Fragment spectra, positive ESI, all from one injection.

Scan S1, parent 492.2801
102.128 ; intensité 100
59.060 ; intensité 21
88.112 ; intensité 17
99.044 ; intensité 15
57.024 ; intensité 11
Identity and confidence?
Fragments with one fitting formula: 102.128 C6H16N+, 99.044 C5H7O2+, 88.112 C5H14N+, 59.060 C2H7N2+. No confident formula. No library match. The spectrum may be mixed. It comes off at 294 s. Energy setting: 30.

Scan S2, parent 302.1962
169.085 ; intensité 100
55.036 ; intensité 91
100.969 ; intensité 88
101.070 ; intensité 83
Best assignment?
Ion formula C15H28NO5+; adduct and structure open. A better scan would help confirm this. Much of the strong signal is not assigned to this ion. It comes off at 297 s. Energy setting: 30.

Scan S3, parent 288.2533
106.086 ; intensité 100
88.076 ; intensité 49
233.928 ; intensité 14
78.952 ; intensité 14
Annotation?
Tentatively Lauryl diethanolamide, CCCCCCCCCCCC(=O)N(CCO)CCO or a related isomer (C16H33NO3, [M+H]+). It comes off at 297 s. Energy setting: 30.
Ranked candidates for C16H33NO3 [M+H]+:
Lauryl diethanolamide, CCCCCCCCCCCC(=O)N(CCO)CCO, p=32%
something else, p=68%
Assigned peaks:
106.086 C4H12NO2+
88.076 C4H10NO+

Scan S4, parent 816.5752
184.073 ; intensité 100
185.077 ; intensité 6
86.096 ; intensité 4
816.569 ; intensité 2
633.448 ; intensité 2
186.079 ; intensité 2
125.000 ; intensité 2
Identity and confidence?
Likely the lipid PC 36:3;O2 (C44H82NO10P, [M+H]+). It comes off at 295 s. Energy setting: 30.
Assigned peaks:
816.569 C44H83NO10P+ (precursor)
184.073 C5H15NO4P+
86.096 C5H12N+

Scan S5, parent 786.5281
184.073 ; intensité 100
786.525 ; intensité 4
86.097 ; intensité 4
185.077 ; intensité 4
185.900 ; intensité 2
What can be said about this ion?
Ion formula probably C42H77NO10P+. It comes off at 294 s. Energy setting: 30.
Assigned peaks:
786.525 C42H77NO10P+ (precursor)
184.073 C5H15NO4P+

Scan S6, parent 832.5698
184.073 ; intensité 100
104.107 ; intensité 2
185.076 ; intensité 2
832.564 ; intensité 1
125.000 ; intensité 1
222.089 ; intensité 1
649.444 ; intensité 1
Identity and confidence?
Ion formula probably C44H83NO11P+. It comes off at 296 s. Energy setting: 30.
Ranked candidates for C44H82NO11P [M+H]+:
p-isopgf2-pc, CCCCCCCCCCCCCCCC(=O)OCC(COP(=O)([O-])OCC[N+](C)(C)C)OC(=O)CCCC=CCC1C(O)CC(O)C1C=CC(O)CCCCC, p=10%
CCCCCCCCCCCCCCCC(=O)OC(COC(=O)CCCCCCC1C(O)CC(=O)C1C=CC(O)CCCCC)COP(=O)([O-])OCC[N+](C)(C)C, p=3%
something else, p=87%
Assigned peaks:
832.564 C44H83NO11P+ (precursor)
184.073 C5H15NO4P+

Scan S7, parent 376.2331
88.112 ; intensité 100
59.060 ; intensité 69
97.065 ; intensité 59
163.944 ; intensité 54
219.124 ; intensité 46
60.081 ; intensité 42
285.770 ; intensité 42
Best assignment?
Ion formula probably C18H34NO7+. A better scan would help confirm this. It comes off at 298 s. Energy setting: 30.

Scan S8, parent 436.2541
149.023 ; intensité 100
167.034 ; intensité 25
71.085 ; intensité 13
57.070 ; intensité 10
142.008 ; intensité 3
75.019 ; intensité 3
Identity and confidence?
Fragments with one fitting formula: 71.085 C5H11+, 57.070 C4H9+. No confident formula. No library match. The spectrum may be mixed. It comes off at 295 s. Energy setting: 30.

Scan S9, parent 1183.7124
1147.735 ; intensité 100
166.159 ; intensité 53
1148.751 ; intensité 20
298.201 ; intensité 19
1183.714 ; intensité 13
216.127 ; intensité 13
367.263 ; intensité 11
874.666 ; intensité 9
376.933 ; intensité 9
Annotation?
Mass differences fit HCl to 1147.735. Fragments with one fitting formula: 166.159 C11H20N+. No confident formula. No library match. It comes off at 296 s. Energy setting: 30.

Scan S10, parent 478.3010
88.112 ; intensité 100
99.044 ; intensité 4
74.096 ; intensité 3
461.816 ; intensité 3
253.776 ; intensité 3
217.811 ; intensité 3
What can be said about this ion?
Fragments with one fitting formula: 88.112 C5H14N+. Candidate ion formulas, none certain: C23H44NO9+ 0.82. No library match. The spectrum may be mixed. It comes off at 297 s. Energy setting: 30.

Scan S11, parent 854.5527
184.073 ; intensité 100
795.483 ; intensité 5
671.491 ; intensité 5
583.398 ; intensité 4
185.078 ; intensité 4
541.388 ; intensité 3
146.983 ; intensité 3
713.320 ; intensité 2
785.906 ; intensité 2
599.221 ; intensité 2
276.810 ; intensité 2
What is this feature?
Ion formula probably C46H81NO11P+. It comes off at 295 s. Energy setting: 30.
Assigned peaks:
184.073 C5H15NO4P+

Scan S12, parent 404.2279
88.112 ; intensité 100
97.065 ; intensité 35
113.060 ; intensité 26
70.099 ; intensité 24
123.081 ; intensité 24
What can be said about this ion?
Fragments with one fitting formula: 97.065 C6H9O+, 88.112 C5H14N+. No confident formula. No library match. The spectrum may be mixed. It comes off at 298 s. Energy setting: 30.

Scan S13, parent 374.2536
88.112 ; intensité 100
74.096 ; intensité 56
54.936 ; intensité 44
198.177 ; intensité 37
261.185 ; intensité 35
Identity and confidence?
Ion formula probably C19H36NO6+. A better scan would help confirm this. The spectrum may be mixed. It comes off at 297 s. Energy setting: 30.
Assigned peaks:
261.185 C17H25O2+
88.112 C5H14N+
74.096 C4H12N+

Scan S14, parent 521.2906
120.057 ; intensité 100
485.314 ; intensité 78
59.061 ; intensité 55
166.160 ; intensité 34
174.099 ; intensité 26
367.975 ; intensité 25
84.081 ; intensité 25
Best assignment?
Mass differences fit HCl to 485.314. Fragments with one fitting formula: 84.081 C5H10N+, 59.061 C2H7N2+. Commonly read as 84.081 (lysine or pipecolate immonium), though other structures fit. No confident formula. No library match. It comes off at 298 s. Energy setting: 30.

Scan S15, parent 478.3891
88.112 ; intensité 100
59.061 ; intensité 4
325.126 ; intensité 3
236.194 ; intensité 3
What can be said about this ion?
Ion formula probably C29H52NO4+. It comes off at 298 s. Energy setting: 30.
Assigned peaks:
88.112 C5H14N+

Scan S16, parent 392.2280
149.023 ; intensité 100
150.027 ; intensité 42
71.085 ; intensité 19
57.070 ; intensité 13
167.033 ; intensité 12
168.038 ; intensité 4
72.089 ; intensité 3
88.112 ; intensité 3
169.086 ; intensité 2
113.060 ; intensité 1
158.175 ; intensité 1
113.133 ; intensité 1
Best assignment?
Ion formula probably C18H34NO8+. This ion alone may not settle the call. The spectrum may be mixed. It comes off at 298 s. Energy setting: 30.
Assigned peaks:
167.033 C8H7O4+
149.023 C8H5O3+
71.085 C5H11+
57.070 C4H9+

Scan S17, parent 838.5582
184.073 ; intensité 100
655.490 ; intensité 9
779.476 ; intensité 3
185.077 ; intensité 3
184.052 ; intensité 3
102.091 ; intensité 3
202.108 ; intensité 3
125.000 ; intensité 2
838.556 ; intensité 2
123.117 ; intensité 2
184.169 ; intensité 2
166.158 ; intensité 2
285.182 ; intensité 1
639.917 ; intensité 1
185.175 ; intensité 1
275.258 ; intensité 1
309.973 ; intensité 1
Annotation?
Tentatively CCCCCCCCC=CCC=CC=CC(O)CCCC(=O)OCC(COP(=O)([O-])OCC[N+](C)(C)C)OC(=O)CCCCCCCCc1oc(CCC)c(C)c1C or a related isomer (C46H80NO10P, [M+H]+). It comes off at 296 s. Energy setting: 30.
Assigned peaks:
838.556 C46H81NO10P+ (precursor)
655.490 C34H72O9P+
184.073 C5H15NO4P+

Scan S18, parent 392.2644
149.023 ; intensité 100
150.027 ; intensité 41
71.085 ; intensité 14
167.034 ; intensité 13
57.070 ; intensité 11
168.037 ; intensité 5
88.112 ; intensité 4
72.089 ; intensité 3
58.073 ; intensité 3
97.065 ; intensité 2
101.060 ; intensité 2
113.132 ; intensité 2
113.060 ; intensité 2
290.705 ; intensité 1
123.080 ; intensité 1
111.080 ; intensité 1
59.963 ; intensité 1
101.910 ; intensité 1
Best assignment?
Ion formula probably C19H38NO7+. This ion alone may not settle the call. The spectrum may be mixed. It comes off at 294 s. Energy setting: 30.
Assigned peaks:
167.034 C8H7O4+
149.023 C8H5O3+
88.112 C5H14N+
71.085 C5H11+
57.070 C4H9+

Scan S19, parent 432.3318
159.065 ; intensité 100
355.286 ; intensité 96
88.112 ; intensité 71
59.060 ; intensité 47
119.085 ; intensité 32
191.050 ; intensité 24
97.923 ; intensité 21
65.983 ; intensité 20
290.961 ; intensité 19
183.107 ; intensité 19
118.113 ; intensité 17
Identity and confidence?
Ion formula C23H46NO6+; adduct and structure open. A better scan would help confirm this. The spectrum may be mixed. It comes off at 295 s. Energy setting: 30.

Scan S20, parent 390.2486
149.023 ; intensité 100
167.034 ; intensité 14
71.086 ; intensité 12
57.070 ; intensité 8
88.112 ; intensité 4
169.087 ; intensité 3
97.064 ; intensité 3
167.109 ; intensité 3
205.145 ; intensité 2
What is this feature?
Fragments with one fitting formula: 71.086 C5H11+, 57.070 C4H9+. No confident formula. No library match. It comes off at 298 s. Energy setting: 30.

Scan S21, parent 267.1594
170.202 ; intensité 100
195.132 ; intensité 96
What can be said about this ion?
Ion formula C15H23O4+; adduct and structure open. A better scan would help confirm this. The spectrum may be mixed. It comes off at 297 s. Energy setting: 30.

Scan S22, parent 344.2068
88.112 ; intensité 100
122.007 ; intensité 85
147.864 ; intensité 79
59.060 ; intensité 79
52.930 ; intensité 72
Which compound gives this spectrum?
Ion formula probably C17H30NO6+. This ion alone may not settle the call. Much of the strong signal is not assigned to this ion. The spectrum may be mixed. It comes off at 294 s. Energy setting: 30.

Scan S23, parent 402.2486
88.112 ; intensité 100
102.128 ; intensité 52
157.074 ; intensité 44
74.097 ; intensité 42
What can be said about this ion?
Ion formula probably C20H36NO7+. This ion alone may not settle the call. The spectrum may be mixed. It comes off at 298 s. Energy setting: 30.
Assigned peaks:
102.128 C6H16N+
88.112 C5H14N+
74.097 C4H12N+

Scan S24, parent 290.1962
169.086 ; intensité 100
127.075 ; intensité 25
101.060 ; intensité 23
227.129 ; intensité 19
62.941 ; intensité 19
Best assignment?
Ion formula probably C14H28NO5+. A better scan would help confirm this. Much of the strong signal is not assigned to this ion. The spectrum may be mixed. It comes off at 297 s. Energy setting: 30.

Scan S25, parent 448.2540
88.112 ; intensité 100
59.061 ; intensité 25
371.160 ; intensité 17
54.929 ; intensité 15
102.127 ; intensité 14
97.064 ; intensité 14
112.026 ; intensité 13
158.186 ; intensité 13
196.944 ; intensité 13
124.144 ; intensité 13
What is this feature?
Fragments with one fitting formula: 97.064 C6H9O+, 88.112 C5H14N+, 59.061 C2H7N2+. No confident formula. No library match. The spectrum may be mixed. It comes off at 297 s. Energy setting: 30.

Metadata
Species: Caenorhabditis elegans
Acquired on: Thermo Orbitrap ID-X Tribrid
Run details: genotype: osm-8(dr170) mutant; time: day 1 adult; material: whole worms (day 1 adults); medium: NGM plates with OP50, 51 mM NaCl; method: positive mode lipidomics, C18; chromatography: Reversed phase; Thermo Accucore Vanquish C18+ UHPLC (100 x 2.1mm, 1.5um)
Title: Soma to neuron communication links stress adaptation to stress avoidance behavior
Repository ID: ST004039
